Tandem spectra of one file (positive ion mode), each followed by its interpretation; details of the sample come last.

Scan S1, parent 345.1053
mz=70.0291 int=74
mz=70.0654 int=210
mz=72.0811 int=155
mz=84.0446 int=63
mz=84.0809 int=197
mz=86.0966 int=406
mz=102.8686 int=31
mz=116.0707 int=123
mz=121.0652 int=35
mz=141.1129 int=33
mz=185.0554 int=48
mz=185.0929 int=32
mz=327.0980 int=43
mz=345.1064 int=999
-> Ion formula probably C15H18N2NaO6+. Another ion of the same compound would help confirm this. (p = 0.76). RT = 1.4 min.
Assigned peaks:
70.0291 C3H4NO+
70.0654 C4H8N+
72.0811 C4H10N+
84.0446 C4H6NO+
84.0809 C5H10N+
86.0966 C5H12N+
116.0707 C5H10NO2+
121.0652 C8H9O+
185.0554 C7H9N2O4+
345.1064 C15H18N2NaO6+ (precursor)

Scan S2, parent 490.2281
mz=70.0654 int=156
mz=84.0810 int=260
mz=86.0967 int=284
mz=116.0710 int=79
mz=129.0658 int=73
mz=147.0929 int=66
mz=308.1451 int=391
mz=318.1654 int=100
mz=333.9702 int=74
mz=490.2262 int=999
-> Ion formula C22H36NO11+; adduct and structure open. Class: Prenol lipids. This scan alone may not settle the call. (p = 0.95). RT = 1.4 min.
Possible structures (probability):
C=CC1C(OC2OC(CO)C(O)C(O)C2O)OC=C(C(=O)OC)C1CC(=O)OCC[N+](C)(C)C as [M]+ (in silico), p=0.13
C=C(C)CCOC(=O)CC1C(C(=O)OC)=COC(OC2OC(CO)C(O)C(O)C2O)C1=CC as [M+NH4]+, p=0.12
other, p=0.75
Assigned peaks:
70.0654 C4H8N+
84.0810 C5H10N+
86.0967 C5H12N+
116.0710 C5H10NO2+
490.2262 C22H36NO11+ (precursor)

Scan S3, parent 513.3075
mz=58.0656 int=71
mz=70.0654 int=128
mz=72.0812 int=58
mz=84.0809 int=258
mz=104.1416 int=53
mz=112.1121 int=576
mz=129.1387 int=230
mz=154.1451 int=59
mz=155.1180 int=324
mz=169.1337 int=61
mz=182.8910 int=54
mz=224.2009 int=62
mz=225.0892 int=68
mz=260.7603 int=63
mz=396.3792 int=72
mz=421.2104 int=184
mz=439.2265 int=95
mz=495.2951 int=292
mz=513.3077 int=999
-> Neutral losses: H2O to 495.2951. By mass alone: 129.1387 C7H17N2+, 112.1121 C7H14N+, 84.0809 C5H10N+, 72.0812 C4H10N+, 70.0654 C4H8N+, 58.0656 C3H8N+. Candidate ion formulas, none certain: C28H41N4O5+ 0.20; C31H42N2NaO3+ 0.12. RT = 1.4 min

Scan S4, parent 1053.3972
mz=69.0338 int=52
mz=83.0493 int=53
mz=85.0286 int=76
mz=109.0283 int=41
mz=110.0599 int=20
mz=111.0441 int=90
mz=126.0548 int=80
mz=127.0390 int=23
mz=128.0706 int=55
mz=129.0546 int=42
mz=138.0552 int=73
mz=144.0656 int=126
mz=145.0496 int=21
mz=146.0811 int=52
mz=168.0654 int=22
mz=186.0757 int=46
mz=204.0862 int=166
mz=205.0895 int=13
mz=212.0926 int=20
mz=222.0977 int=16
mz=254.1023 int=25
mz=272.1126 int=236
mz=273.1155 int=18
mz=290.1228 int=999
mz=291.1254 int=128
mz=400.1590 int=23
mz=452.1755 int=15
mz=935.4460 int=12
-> By mass alone: 146.0811 C6H12NO3+, 144.0656 C6H10NO3+, 85.0286 C4H5O2+. RT = 1.4 min

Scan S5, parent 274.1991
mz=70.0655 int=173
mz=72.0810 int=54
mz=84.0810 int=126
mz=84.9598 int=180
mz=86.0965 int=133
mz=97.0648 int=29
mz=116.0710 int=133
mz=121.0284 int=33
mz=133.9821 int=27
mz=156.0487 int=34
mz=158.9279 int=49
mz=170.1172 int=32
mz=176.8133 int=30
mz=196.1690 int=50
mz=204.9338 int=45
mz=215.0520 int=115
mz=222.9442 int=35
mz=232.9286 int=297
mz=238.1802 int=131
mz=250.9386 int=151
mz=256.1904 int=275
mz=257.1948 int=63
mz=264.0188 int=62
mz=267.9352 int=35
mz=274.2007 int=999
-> Likely formula C14H27NO4 ([M+H]+, ion C14H28NO4+). (p = 0.81). RT = 1.2 min.
Assigned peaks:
70.0655 C4H8N+
72.0810 C4H10N+
84.0810 C5H10N+
86.0965 C5H12N+
97.0648 C6H9O+
116.0710 C5H10NO2+
121.0284 C7H5O2+
170.1172 C9H16NO2+
196.1690 C12H22NO+ (C2H6O3 lost)
238.1802 C14H24NO2+ (2 H2O lost)
256.1904 C14H26NO3+ (H2O lost)
274.2007 C14H28NO4+ (precursor)

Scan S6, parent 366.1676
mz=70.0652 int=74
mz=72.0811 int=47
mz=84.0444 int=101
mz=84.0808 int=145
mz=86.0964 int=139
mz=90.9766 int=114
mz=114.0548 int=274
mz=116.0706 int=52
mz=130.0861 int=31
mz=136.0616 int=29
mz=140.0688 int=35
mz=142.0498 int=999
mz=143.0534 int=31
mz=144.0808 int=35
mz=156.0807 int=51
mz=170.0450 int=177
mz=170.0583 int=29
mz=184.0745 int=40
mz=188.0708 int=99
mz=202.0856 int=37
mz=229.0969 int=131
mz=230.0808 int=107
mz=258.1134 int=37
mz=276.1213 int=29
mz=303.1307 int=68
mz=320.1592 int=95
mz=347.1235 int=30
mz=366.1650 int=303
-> Ion formula probably C17H24N3O6+. This scan alone may not settle the call. (p = 0.74). RT = 1.3 min.
Assigned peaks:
70.0652 C4H8N+
72.0811 C4H10N+
84.0444 C4H6NO+
84.0808 C5H10N+
86.0964 C5H12N+
114.0548 C5H8NO2+
116.0706 C5H10NO2+
142.0498 C6H8NO3+
156.0807 C11H10N+
170.0450 C7H8NO4+
184.0745 C12H10NO+
188.0708 C11H10NO2+
229.0969 C13H13N2O2+
230.0808 C13H12NO3+
320.1592 C16H22N3O4+ (CH2O2 lost)
366.1650 C17H24N3O6+ (precursor)

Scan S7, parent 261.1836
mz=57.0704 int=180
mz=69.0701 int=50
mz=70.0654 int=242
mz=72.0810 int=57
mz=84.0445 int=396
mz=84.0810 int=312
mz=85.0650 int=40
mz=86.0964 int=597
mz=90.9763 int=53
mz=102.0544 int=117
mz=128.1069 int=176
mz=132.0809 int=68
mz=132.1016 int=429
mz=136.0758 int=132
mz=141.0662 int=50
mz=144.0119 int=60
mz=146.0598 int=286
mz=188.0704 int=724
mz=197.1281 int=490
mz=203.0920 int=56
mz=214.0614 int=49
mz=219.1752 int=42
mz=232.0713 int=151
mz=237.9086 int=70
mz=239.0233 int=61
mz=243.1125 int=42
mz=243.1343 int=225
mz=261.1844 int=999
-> By mass alone: 86.0964 C5H12N+, 84.0810 C5H10N+, 72.0810 C4H10N+, 70.0654 C4H8N+, 69.0701 C5H9+, 57.0704 C4H9+. RT = 1.4 min

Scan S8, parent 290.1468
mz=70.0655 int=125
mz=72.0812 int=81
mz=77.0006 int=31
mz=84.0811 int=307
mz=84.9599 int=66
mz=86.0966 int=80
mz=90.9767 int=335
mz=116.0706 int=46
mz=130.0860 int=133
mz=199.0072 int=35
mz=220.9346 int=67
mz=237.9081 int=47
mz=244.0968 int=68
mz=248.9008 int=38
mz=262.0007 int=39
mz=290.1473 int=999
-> Ion formula probably C13H21N3NaO3+. Another ion of the same compound would help confirm this. (p = 0.72). RT = 1.3 min.
Assigned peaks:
70.0655 C4H8N+
72.0812 C4H10N+
77.0006 C3H2NaO+
84.0811 C5H10N+
86.0966 C5H12N+
116.0706 C5H10NO2+
130.0860 C6H12NO2+
290.1473 C13H21N3NaO3+ (precursor)

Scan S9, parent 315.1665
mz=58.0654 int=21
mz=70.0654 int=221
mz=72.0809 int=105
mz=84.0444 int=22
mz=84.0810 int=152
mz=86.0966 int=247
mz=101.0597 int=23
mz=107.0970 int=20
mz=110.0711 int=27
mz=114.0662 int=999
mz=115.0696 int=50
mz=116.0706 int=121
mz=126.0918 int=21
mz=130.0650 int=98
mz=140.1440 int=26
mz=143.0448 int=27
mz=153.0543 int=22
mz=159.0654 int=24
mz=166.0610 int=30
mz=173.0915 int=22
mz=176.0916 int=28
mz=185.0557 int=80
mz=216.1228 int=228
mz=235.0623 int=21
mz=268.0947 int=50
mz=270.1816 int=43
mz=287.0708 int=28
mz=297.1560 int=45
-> Candidate ion formulas, none certain: C13H23N4O5+ 0.75. Top candidate: [M+H]+ of C13H22N4O5. Under C13H23N4O5+: fragments: 297.1560 C13H21N4O4+, 216.1228 C10H18NO4+, 185.0557 C7H9N2O4+, 130.0650 C9H8N+, 114.0662 C4H8N3O+, 86.0966 C5H12N+, 84.0810 C5H10N+, 72.0809 C4H10N+, 70.0654 C4H8N+. RT = 1.4 min

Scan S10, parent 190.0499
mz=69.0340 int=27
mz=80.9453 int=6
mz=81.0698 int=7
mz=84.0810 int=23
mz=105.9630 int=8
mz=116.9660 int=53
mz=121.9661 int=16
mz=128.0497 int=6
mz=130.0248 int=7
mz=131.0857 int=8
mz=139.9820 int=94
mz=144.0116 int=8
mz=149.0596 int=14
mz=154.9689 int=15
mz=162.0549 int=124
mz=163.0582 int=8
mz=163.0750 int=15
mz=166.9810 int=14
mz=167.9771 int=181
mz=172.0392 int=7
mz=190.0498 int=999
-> Ion formula C10H8NO3+; adduct and structure open. RT = 1.3 min

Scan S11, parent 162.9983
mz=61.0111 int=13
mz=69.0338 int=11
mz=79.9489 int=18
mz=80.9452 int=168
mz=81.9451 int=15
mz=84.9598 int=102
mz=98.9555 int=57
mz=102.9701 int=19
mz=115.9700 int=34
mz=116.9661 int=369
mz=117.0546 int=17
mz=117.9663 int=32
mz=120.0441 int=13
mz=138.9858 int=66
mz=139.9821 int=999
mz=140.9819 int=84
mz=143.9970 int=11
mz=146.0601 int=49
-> Reads as inorganic or metal-containing ion. (p = 0.80). RT = 1.4 min

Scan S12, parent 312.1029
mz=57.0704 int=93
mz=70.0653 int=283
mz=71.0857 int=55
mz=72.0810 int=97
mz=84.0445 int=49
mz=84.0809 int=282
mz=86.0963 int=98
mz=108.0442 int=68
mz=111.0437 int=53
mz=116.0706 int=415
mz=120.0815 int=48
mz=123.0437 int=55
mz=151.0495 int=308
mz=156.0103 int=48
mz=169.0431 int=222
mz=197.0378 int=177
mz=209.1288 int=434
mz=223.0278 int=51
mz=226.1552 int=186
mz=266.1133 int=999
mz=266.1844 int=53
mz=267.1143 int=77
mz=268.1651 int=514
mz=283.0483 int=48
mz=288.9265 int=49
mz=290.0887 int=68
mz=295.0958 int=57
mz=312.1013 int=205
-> By mass alone: 116.0706 C5H10NO2+, 86.0963 C5H12N+, 84.0809 C5H10N+, 72.0810 C4H10N+, 71.0857 C5H11+, 70.0653 C4H8N+, 57.0704 C4H9+. RT = 1.3 min

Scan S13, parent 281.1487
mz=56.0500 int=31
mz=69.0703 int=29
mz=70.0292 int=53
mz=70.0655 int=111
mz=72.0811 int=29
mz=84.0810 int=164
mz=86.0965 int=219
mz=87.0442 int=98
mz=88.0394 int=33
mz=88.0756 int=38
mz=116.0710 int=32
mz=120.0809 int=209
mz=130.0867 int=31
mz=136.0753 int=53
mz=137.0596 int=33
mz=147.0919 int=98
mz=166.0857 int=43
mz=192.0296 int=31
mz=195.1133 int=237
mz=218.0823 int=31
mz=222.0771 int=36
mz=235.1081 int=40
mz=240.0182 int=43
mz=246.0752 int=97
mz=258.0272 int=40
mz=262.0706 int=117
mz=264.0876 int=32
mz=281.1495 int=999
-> Likely formula C14H20N2O4 ([M+H]+, ion C14H21N2O4+). This scan alone may not settle the call. (p = 0.73). RT = 1.4 min.
Assigned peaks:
56.0500 C3H6N+
69.0703 C5H9+
70.0292 C3H4NO+
70.0655 C4H8N+
72.0811 C4H10N+
84.0810 C5H10N+
86.0965 C5H12N+
87.0442 C4H7O2+
88.0394 C3H6NO2+
88.0756 C4H10NO+
116.0710 C5H10NO2+
120.0809 C8H10N+
130.0867 C6H12NO2+
136.0753 C8H10NO+
137.0596 C8H9O2+
147.0919 C9H11N2+
166.0857 C9H12NO2+
195.1133 C10H15N2O2+ (C4H6O2 lost)
218.0823 C12H12NO3+ (C2H9NO lost)
222.0771 C11H12NO4+ (C3H9N lost)
235.1081 C12H15N2O3+ (C2H6O lost)
281.1495 C14H21N2O4+ (precursor)

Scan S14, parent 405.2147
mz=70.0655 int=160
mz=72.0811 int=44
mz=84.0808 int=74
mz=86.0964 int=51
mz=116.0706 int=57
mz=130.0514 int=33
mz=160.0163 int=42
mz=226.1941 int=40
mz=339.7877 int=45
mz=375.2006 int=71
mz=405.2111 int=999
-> By mass alone: 116.0706 C5H10NO2+, 86.0964 C5H12N+, 84.0808 C5H10N+, 72.0811 C4H10N+, 70.0655 C4H8N+. RT = 1.3 min

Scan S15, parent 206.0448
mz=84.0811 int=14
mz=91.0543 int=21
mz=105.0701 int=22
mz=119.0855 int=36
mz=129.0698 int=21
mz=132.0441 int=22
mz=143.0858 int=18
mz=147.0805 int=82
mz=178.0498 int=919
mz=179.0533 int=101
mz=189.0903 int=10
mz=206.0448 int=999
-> [M+H]+ of C10H7NO4, probably xanthurenic acid, O=C(O)c1cc(O)c2cccc(O)c2n1. (p = 0.89). RT = 1.3 min.
Possible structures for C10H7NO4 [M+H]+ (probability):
xanthurenic acid, O=C(O)c1cc(O)c2cccc(O)c2n1, p=0.89
other, p=0.11
Assigned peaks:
178.0498 C9H8NO3+ (CO lost)
206.0448 C10H8NO4+ (precursor)

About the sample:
Source: Mus musculus
MS platform: Q Exactive
Preparation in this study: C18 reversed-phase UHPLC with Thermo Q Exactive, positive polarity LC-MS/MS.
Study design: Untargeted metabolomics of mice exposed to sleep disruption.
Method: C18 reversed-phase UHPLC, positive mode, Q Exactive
Treatment: sleep disruption (group not specified)
Strain: C57BL/6N
Data set: ONR MouseStudy
MassIVE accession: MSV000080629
